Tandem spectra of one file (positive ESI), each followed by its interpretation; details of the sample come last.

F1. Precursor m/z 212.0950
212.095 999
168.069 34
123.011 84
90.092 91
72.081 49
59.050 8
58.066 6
Composition C7H18NO4S+; not identified further. Confidence 1.00. Elutes at 404 s. CE 35.
Chance of each structure for C7H17NO4S [M+H]+: C[N+](C)(CCO)CCCS(=O)(=O)[O-] (30%) | other (70%)
Annotated peaks: 58.066 C3H8N+ | 59.050 C3H7O+ | 72.081 C4H10N+ | 90.092 C4H12NO+ | 123.011 C3H7O3S+ (C4H11NO lost) | 168.069 C5H14NO3S+ (C2H4O lost) | 212.095 precursor

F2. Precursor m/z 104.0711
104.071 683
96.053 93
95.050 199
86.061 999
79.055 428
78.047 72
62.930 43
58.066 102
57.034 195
Losses from the precursor: H2O to 86.061, CH2O2 to 58.066. Small ions: 86.061 C4H8NO+. Elutes at 418 s. CE 35.

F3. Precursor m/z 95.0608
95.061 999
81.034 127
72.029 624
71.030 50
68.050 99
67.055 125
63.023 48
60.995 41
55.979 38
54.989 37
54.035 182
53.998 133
Small ions: 63.023 C5H3+. The spectrum may be mixed. Elutes at 406 s. CE 35.

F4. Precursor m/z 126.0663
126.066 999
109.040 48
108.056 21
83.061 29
Tentatively 5-methylcytosine, Cc1cnc(=O)[nH]c1N (C5H7N3O, [M+H]+). Confidence 0.52. Elutes at 413 s. CE 35.
Chance of each structure for C5H7N3O [M+H]+: 5-methylcytosine, Cc1cnc(=O)[nH]c1N (52%) | 1-Methylcytosine, Cn1ccc(N)nc1=O (4%) | other (44%)
Annotated peaks: 83.061 C4H7N2+ (HNCO lost) | 108.056 C5H6N3+ (H2O lost) | 109.040 C5H5N2O+ (NH3 lost) | 126.066 precursor

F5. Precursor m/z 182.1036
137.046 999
Ion formula probably C7H12N5O+. Confidence 0.78. Elutes at 421 s. CE 35.
Annotated peaks: 137.046 C5H5N4O+ (C2H7N lost)

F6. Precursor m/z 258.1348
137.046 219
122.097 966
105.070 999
Ranked ion formulas (unconfirmed): C13H16N5O+ (89% of fragment height). Top candidate: [M+H]+ of C13H15N5O. If C13H16N5O+: fragment formulas: 137.046 C5H5N4O+, 122.097 C8H12N+, 105.070 C8H9+. Elutes at 405 s. CE 35.

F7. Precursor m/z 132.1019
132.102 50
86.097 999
Likely formula C6H13NO2 ([M+H]+, ion C6H14NO2+). A better scan would help confirm this. Confidence 0.78. Elutes at 404 s. CE 35.
Chance of each structure for C6H13NO2 [M+H]+: Isoleucine, CCC(C)C(N)C(=O)O (30%) | Leucine, CC(C)CC(N)C(=O)O (4%) | other (66%)
Annotated peaks: 86.097 C5H12N+ (CH2O2 lost) | 132.102 precursor

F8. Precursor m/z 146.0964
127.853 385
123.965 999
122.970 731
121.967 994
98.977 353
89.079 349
Composition C10H12N+; not identified further. This ion alone may not settle the call. Some main peaks are unassigned, so the spectrum may be mixed. Elutes at 422 s. CE 35.

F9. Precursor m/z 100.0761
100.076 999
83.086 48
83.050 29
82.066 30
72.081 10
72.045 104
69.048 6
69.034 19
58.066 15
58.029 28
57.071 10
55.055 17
Likely formula C5H9NO ([M+H]+, ion C5H10NO+). Confidence 0.88. Elutes at 417 s. CE 35.
Chance of each structure for C5H9NO [M+H]+: Butyl isocyanate, CCCCN=C=O (17%) | 4-ethylazetidin-2-one, CCC1CC(=O)N1 (7%) | other (76%)
Annotated peaks: 55.055 C4H7+ (CH3NO lost) | 57.071 C4H9+ (HNCO lost) | 58.029 C2H4NO+ (C3H6 lost) | 58.066 C3H8N+ (C2H2O lost) | 69.034 C4H5O+ (CH5N lost) | 72.045 C3H6NO+ (C2H4 lost) | 72.081 C4H10N+ (CO lost) | 82.066 C5H8N+ (H2O lost) | 83.050 C5H7O+ (NH3 lost) | 100.076 precursor

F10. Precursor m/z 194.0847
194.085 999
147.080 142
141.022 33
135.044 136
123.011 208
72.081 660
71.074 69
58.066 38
Ion formula probably C7H16NO3S+. Confidence 0.77. Elutes at 418 s. CE 35.
Annotated peaks: 58.066 C3H8N+ | 72.081 C4H10N+ | 123.011 C3H7O3S+ (C4H9N lost) | 194.085 precursor

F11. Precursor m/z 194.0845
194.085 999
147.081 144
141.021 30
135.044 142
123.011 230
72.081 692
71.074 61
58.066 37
Ion formula probably C7H16NO3S+. Confidence 0.77. Elutes at 407 s. CE 35.
Annotated peaks: 58.066 C3H8N+ | 72.081 C4H10N+ | 123.011 C3H7O3S+ (C4H9N lost) | 194.085 precursor

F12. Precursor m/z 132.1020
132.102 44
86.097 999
Likely formula C6H13NO2 ([M+H]+, ion C6H14NO2+). Likely class: Carboxylic acids and derivatives. A better scan would help confirm this. Confidence 0.80. Elutes at 415 s. CE 35.
Chance of each structure for C6H13NO2 [M+H]+: Isoleucine, CCC(C)C(N)C(=O)O (27%) | Leucine, CC(C)CC(N)C(=O)O (4%) | other (69%)
Annotated peaks: 86.097 C5H12N+ (CH2O2 lost) | 132.102 precursor

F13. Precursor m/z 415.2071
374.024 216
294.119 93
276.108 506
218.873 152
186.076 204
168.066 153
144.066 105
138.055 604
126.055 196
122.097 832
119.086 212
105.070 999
Ranked ion formulas (unconfirmed): C19H31N2O8+ (74% of fragment height). If C19H31N2O8+: fragments: 294.119 C11H20NO8+, 276.108 C11H18NO7+, 186.076 C8H12NO4+, 168.066 C8H10NO3+, 144.066 C6H10NO3+, 138.055 C7H8NO2+, 126.055 C6H8NO2+, 122.097 C8H12N+, 119.086 C9H11+, 105.070 C8H9+. Elutes at 419 s. CE 35.

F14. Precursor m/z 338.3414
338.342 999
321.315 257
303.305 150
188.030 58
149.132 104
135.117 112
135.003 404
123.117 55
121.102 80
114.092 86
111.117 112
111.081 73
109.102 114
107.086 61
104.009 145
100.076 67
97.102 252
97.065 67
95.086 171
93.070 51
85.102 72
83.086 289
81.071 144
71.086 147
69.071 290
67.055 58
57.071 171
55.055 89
Composition C22H44NO+; not identified further. Likely class: Fatty Acyls. Confidence 1.00. Elutes at 405 s. CE 35.
Annotated peaks: 55.055 C4H7+ | 57.071 C4H9+ | 67.055 C5H7+ | 69.071 C5H9+ | 71.086 C5H11+ | 81.071 C6H9+ | 83.086 C6H11+ | 85.102 C6H13+ | 93.070 C7H9+ | 95.086 C7H11+ | 97.065 C6H9O+ | 97.102 C7H13+ | 100.076 C5H10NO+ | 107.086 C8H11+ | 109.102 C8H13+ | 111.081 C7H11O+ | 111.117 C8H15+ | 114.092 C6H12NO+ | 121.102 C9H13+ | 123.117 C9H15+ | 135.117 C10H15+ | 149.132 C11H17+ | 303.305 C22H39+ (H2O + NH3 lost) | 321.315 C22H41O+ (NH3 lost) | 338.342 precursor

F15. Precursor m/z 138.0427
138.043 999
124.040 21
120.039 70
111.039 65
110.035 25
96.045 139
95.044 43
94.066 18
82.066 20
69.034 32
Small ions: 124.040 C6H6NO2+, 110.035 C4H4N3O+, 96.045 C5H6NO+. The spectrum may be mixed. Elutes at 420 s. CE 35.

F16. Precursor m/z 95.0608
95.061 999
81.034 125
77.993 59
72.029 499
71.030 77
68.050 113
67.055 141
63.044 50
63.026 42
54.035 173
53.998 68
Unknown. The spectrum may be mixed. Elutes at 417 s. CE 35.

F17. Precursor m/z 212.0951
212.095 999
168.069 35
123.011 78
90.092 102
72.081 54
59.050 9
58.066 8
Composition C7H18NO4S+; not identified further. Confidence 1.00. Elutes at 415 s. CE 35.
Chance of each structure for C7H17NO4S [M+H]+: C[N+](C)(CCO)CCCS(=O)(=O)[O-] (30%) | other (70%)
Annotated peaks: 58.066 C3H8N+ | 59.050 C3H7O+ | 72.081 C4H10N+ | 90.092 C4H12NO+ | 123.011 C3H7O3S+ (C4H11NO lost) | 168.069 C5H14NO3S+ (C2H4O lost) | 212.095 precursor

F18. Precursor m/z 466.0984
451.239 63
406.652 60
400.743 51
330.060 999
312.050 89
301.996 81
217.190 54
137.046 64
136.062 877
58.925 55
Small ions: 137.046 C5H5N4O+, 136.062 C5H6N5+. Elutes at 408 s. CE 35.

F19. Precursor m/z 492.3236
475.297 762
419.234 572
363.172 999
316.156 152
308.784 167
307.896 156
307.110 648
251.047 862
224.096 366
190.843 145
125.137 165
Tentatively bis(2,4-ditert-butylphenyl) hydrogen phosphate, CC(C)(C)c1ccc(OP(=O)(O)Oc2ccc(C(C)(C)C)cc2C(C)(C)C)c(C(C)(C)C)c1 (C28H43O4P, [M+NH4]+). Confidence 0.51. Elutes at 412 s. CE 35.
Chance of each structure for C28H43O4P [M+NH4]+: bis(2,4-ditert-butylphenyl) hydrogen phosphate, CC(C)(C)c1ccc(OP(=O)(O)Oc2ccc(C(C)(C)C)cc2C(C)(C)C)c(C(C)(C)C)c1 (51%) | other (49%)
Annotated peaks: 251.047 C12H12O4P+ | 307.110 C16H20O4P+ | 363.172 C20H28O4P+ | 475.297 C28H44O4P+ (NH3 lost)

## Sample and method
MS platform: Q Exactive
Study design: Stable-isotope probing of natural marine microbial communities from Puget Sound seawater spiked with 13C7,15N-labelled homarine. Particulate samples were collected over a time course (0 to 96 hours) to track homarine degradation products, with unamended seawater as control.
Method: HILIC positive mode DDA
Run type: standard
Material: standard mix of compounds in water
Run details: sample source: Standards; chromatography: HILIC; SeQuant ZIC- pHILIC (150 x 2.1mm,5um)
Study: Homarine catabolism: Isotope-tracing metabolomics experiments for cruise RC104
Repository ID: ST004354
